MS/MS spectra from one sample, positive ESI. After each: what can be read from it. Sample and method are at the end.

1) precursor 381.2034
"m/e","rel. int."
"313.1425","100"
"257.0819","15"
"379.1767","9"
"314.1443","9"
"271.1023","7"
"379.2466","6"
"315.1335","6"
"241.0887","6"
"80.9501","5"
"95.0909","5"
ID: Tentative composition C22H30NaO4+. Eluted at 11.6 min.

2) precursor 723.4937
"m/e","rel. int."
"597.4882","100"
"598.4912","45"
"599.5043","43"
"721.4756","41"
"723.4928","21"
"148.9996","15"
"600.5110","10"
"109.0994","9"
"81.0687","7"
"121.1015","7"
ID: Likely formula C41H71O8P ([M+H]+, ion C41H72O8P+). Class: Glycerophospholipids. Eluted at 11.6 min.
Ranked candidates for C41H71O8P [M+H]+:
CCC=CCC=CCC=CCCCCCCCC(=O)OC(COC(=O)CCCCCCCC=CCC=CCCCCC)COP(=O)(O)OCC, p=30%
not listed, p=70%
Peak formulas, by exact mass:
121.1015 = C9H13+
148.9996 = C4H6O4P+
599.5043 = C39H67O4+
600.5110 = C39H68O4+•
723.4928 = C41H72O8P+ precursor

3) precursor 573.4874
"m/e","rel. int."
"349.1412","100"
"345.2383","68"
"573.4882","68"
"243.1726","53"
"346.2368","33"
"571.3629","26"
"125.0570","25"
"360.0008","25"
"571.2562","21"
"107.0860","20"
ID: Fragments with one fitting formula: 107.0860 C8H11+. Eluted at 11.6 min.

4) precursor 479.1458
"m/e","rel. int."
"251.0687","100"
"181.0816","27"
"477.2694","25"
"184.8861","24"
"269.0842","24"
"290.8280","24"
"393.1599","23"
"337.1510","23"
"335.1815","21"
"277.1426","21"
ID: The ion is C28H24NaO6+. A better scan would help confirm this. Some main peaks are unassigned, so the spectrum may be mixed. Eluted at 11.6 min.

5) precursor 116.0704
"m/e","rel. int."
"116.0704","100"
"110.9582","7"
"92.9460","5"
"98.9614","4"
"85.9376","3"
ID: The ion is C5H10NO2+. A better scan would help confirm this. Eluted at 11.7 min.

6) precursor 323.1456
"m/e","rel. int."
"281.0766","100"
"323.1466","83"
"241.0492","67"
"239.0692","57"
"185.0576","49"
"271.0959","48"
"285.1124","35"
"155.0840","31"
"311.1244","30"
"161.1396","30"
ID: Fragments with one fitting formula: 161.1396 C6H17N4O+. Eluted at 11.7 min.

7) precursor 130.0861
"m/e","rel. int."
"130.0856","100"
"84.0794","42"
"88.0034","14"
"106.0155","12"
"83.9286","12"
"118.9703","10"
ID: The ion is C6H12NO2+. Eluted at 11.7 min.

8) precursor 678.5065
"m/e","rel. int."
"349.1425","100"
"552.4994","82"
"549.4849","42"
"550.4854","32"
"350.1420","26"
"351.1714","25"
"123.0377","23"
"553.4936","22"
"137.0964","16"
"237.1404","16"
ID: Tentative composition C36H73NO8P+. Eluted at 11.8 min.

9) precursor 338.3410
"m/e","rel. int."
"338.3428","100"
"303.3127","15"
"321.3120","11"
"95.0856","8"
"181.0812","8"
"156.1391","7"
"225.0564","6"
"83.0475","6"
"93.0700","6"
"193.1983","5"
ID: The ion is C22H44NO+. A better scan would help confirm this. Eluted at 11.8 min.

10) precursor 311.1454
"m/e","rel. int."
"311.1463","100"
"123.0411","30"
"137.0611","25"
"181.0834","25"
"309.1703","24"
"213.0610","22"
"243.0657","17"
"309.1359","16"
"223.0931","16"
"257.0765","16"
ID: Tentative composition C14H24NaO6+. This spectrum alone may not be enough to confirm it. Eluted at 11.9 min.

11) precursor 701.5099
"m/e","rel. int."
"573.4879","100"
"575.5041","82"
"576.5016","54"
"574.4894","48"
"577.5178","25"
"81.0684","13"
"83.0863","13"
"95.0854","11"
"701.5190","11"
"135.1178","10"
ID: Likely 1-palmitoyl-2-linoleoyl-glycero-3-phosphoethanol, CCCCCC=CCC=CCCCCCCCC(=O)OC(COC(=O)CCCCCCCCCCCCCCC)COP(=O)(O)OCC or a close isomer (C39H73O8P, [M+H]+). Class: Glycerophospholipids. Eluted at 11.9 min.
Ranked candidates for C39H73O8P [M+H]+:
1-palmitoyl-2-linoleoyl-glycero-3-phosphoethanol, CCCCCC=CCC=CCCCCCCCC(=O)OC(COC(=O)CCCCCCCCCCCCCCC)COP(=O)(O)OCC, p=16%
CCCCCC=CCCCCCCCC(=O)OCC(COP(=O)(O)OCC)OC(=O)CCCCCCCC=CCCCCCCCCC, p=4%
CCCC=CCCCCCCCC(=O)OCC(COP(=O)(O)OCC)OC(=O)CCCCCCCCCC=CCCCCCCCCC, p=4%
CCCCCCCC=CCCCCCCCC(=O)OCC(COP(=O)(O)OCC)OC(=O)CCCCCCCC=CCCCCCCC, p=4%
not listed, p=72%
Peak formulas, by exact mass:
83.0863 = C6H11+
95.0854 = C7H11+
573.4879 = C37H65O4+
575.5041 = C37H67O4+
577.5178 = C37H69O4+
701.5190 = C39H74O8P+ precursor

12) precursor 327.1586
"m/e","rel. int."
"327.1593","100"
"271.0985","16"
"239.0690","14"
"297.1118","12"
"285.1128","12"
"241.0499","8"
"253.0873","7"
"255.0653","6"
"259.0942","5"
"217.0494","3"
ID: Likely formula C20H22O4 ([M+H]+, ion C20H23O4+). Eluted at 12.0 min.
Ranked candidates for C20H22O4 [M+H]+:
Dentatin, C=CC(C)(C)c1c2c(c(OC)c3ccc(=O)oc13)C=CC(C)(C)O2, p=29%
C=CC(C)(C)c1c(OC)c2c(c3ccc(=O)oc13)OC(C)(C)C=C2, p=17%
not listed, p=54%
Peak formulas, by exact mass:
217.0494 = C12H9O4+
239.0690 = C15H11O3+
241.0499 = C14H9O4+
255.0653 = C15H11O4+
285.1128 = C17H17O4+
297.1118 = C18H17O4+
327.1593 = C20H23O4+ precursor

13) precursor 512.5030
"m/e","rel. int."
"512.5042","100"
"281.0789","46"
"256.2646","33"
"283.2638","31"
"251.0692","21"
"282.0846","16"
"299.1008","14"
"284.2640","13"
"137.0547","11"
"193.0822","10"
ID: Tentative composition C32H66NO3+. Eluted at 12.0 min.

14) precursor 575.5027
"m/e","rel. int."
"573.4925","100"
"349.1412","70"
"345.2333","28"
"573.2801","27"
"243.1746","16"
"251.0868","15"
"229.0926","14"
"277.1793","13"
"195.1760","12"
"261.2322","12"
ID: No confident match or formula. Eluted at 12.1 min.

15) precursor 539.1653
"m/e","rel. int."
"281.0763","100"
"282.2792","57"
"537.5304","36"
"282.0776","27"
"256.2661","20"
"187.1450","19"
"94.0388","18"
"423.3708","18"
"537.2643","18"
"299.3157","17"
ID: Tentative composition C30H28NaO8+. A better scan would help confirm this. Some main peaks are unassigned, so the spectrum may be mixed. Eluted at 12.1 min.

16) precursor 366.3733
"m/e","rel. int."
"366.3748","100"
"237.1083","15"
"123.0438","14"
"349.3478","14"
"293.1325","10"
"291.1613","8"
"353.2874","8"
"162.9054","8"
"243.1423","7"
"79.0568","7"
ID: Tentative composition C24H48NO+. Eluted at 12.1 min.

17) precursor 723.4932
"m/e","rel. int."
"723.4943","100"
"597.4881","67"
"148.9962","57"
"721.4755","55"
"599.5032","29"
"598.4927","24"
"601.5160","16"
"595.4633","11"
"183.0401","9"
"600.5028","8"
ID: Tentative composition C41H72O8P+. A better scan would help confirm this. Eluted at 12.2 min.
Ranked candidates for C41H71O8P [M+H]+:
CCC=CCC=CCC=CCCCCCCCC(=O)OC(COC(=O)CCCCCCCC=CCC=CCCCCC)COP(=O)(O)OCC, p=11%
CCC=CCC=CCC=CCC=CCCCCCCCCC(=O)OC(COC(=O)CCCCCCCC=CCCCC)COP(=O)(O)OCC, p=11%
CCC=CCC=CCC=CCC=CCCCCCCC(=O)OC(COC(=O)CCCCCCCC=CCCCCCC)COP(=O)(O)OCC, p=8%
CCC=CCC=CCC=CCCCCCCCCCC(=O)OC(COC(=O)CCCCCCCC=CCC=CCCC)COP(=O)(O)OCC, p=7%
CCC=CCC=CCC=CCCCCCC(=O)OC(COC(=O)CCCCCCCCCC=CCC=CCCCCC)COP(=O)(O)OCC, p=5%
not listed, p=58%
Peak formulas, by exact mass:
599.5032 = C39H67O4+
601.5160 = C39H69O4+
723.4943 = C41H72O8P+ precursor

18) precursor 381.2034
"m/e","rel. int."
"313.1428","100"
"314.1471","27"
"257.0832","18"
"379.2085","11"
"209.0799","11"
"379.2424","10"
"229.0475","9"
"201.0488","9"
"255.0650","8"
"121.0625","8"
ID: Tentative composition C22H30NaO4+. Eluted at 12.2 min.

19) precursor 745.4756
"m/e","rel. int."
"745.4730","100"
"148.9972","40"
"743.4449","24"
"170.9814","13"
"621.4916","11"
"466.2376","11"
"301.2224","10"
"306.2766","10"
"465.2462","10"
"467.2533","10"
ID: Tentative composition C41H71NaO8P+. A better scan would help confirm this. Eluted at 12.2 min.

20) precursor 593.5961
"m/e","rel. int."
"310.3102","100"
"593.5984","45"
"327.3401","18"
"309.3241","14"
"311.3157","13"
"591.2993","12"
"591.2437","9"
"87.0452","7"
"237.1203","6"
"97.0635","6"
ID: [M+H]+ of C38H76N2O2; a weak lead is CCCCCCCCCCCCCCCCCC(=O)NCCNC(=O)CCCCCCCCCCCCCCCCC or something close to it. Eluted at 12.2 min.
Ranked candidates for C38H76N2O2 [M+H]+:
CCCCCCCCCCCCCCCCCC(=O)NCCNC(=O)CCCCCCCCCCCCCCCCC, p=52%
not listed, p=48%
Peak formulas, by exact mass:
310.3102 = C20H40NO+
593.5984 = C38H77N2O2+ precursor

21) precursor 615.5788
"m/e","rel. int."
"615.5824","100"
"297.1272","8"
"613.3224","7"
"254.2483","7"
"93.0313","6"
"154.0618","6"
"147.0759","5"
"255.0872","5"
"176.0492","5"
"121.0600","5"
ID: Tentative composition C38H76N2NaO2+. This ion alone may not settle the call. Eluted at 12.2 min.

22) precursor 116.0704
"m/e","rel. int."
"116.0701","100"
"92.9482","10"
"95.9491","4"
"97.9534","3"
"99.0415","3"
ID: Tentative composition C5H10NO2+. A better scan would help confirm this. Eluted at 12.2 min.

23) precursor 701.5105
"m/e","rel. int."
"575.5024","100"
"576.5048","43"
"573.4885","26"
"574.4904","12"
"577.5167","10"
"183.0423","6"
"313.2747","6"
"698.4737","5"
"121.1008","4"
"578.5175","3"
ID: [M+H]+ of C39H73O8P; a weak lead is 1-palmitoyl-2-linoleoyl-glycero-3-phosphoethanol, CCCCCC=CCC=CCCCCCCCC(=O)OC(COC(=O)CCCCCCCCCCCCCCC)COP(=O)(O)OCC or something close to it. Class: Glycerophospholipids. Eluted at 12.3 min.
Ranked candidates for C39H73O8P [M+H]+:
1-palmitoyl-2-linoleoyl-glycero-3-phosphoethanol, CCCCCC=CCC=CCCCCCCCC(=O)OC(COC(=O)CCCCCCCCCCCCCCC)COP(=O)(O)OCC, p=54%
CCCCCC=CCC=CCCCCCCCC(=O)OCC(COP(=O)(O)OCC)OC(=O)CCCCCCCCCCCCCCC, p=13%
CCCCCC=CCC=CCCCCCCCC(=O)OC(COC(=O)C(C)CCCCCCCCCCCCC)COP(=O)(O)OCC, p=3%
not listed, p=30%
Peak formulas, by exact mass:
183.0423 = C5H12O5P+
313.2747 = C19H37O3+
573.4885 = C37H65O4+
575.5024 = C37H67O4+
577.5167 = C37H69O4+

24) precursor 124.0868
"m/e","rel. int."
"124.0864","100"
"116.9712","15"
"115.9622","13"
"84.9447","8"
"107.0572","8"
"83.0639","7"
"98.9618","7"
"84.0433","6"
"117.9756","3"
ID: Tentative composition C6H10N3+. A better scan would help confirm this. Eluted at 12.3 min.

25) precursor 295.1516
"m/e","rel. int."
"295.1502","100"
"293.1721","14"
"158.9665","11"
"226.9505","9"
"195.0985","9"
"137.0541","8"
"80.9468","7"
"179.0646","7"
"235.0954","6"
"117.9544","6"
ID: Unknown. Eluted at 12.4 min.

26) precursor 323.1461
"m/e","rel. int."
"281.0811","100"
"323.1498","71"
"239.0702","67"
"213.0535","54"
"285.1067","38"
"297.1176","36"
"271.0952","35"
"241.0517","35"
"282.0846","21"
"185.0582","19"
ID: Unknown. Eluted at 12.4 min.

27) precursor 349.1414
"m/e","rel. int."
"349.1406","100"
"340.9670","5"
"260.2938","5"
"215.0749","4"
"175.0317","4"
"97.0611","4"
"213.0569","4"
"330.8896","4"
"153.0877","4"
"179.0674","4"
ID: The ion is C20H22NaO4+. This ion alone may not settle the call. Eluted at 12.5 min.

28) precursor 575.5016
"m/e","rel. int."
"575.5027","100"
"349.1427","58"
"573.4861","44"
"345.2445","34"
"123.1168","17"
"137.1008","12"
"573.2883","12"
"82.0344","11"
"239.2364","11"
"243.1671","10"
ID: Tentative composition C37H67O4+. A better scan would help confirm this. Eluted at 12.6 min.

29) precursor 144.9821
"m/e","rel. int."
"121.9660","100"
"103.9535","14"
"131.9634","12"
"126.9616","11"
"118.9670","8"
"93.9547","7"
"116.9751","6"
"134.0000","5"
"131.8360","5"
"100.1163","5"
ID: Reads as inorganic or metal-containing ion. Eluted at 12.6 min.

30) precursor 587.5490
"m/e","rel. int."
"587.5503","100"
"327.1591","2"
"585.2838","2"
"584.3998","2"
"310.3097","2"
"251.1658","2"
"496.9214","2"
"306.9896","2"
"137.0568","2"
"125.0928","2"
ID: The ion is C36H72N2NaO2+. This ion alone may not settle the call. Eluted at 12.7 min.

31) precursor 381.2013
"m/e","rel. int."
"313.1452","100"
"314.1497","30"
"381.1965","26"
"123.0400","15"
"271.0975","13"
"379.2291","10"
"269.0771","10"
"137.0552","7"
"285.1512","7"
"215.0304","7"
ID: Tentative composition C22H30NaO4+. A better scan would help confirm this. Eluted at 12.7 min.

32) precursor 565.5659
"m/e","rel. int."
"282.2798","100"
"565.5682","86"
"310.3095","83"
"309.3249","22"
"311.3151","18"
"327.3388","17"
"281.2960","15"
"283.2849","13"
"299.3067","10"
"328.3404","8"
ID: Likely N-[2-(hexadecanoylamino)ethyl]octadecanamide, CCCCCCCCCCCCCCCCCC(=O)NCCNC(=O)CCCCCCCCCCCCCCC or a close isomer (C36H72N2O2, [M+H]+). Eluted at 12.7 min.
Ranked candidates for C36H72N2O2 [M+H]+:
N-[2-(hexadecanoylamino)ethyl]octadecanamide, CCCCCCCCCCCCCCCCCC(=O)NCCNC(=O)CCCCCCCCCCCCCCC, p=72%
not listed, p=28%
Peak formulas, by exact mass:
281.2960 = C18H37N2+
282.2798 = C18H36NO+
299.3067 = C18H39N2O+
309.3249 = C20H41N2+
310.3095 = C20H40NO+
565.5682 = C36H73N2O2+ precursor

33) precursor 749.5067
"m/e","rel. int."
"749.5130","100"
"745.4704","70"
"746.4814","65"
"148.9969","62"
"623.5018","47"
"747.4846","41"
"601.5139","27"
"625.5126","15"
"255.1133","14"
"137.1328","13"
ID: Tentative composition C41H75NaO8P+. A better scan would help confirm this. Eluted at 12.7 min.

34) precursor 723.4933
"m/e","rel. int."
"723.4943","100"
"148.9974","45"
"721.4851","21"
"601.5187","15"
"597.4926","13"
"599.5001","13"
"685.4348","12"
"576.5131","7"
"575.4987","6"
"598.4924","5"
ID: [M+Na]+ of C39H73O8P; a weak lead is 1-palmitoyl-2-linoleoyl-glycero-3-phosphoethanol, CCCCCC=CCC=CCCCCCCCC(=O)OC(COC(=O)CCCCCCCCCCCCCCC)COP(=O)(O)OCC or something close to it. Class: Glycerophospholipids. Eluted at 12.8 min.
Ranked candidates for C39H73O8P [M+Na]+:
1-palmitoyl-2-linoleoyl-glycero-3-phosphoethanol, CCCCCC=CCC=CCCCCCCCC(=O)OC(COC(=O)CCCCCCCCCCCCCCC)COP(=O)(O)OCC, p=19%
CCCCC=CCC=CCCCCCCCC(=O)OC(COC(=O)CCCCCCCCCCCCCCCC)COP(=O)(O)OCC, p=8%
CCCC=CCC=CCCCCCCCC(=O)OC(COC(=O)CCCCCCCCCCCCCCCCC)COP(=O)(O)OCC, p=5%
not listed, p=68%
Peak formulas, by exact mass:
148.9974 = C2H7NaO4P+
575.4987 = C35H68NaO4+
576.5131 = C37H68O4+•
598.4924 = C37H67NaO4+•
599.5001 = C37H68NaO4+
601.5187 = C37H70NaO4+
723.4943 = C39H73NaO8P+ precursor

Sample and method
Acquired on: maXis 4G
Run type: blank
Method: maXis 4G LC-MS
Dataset: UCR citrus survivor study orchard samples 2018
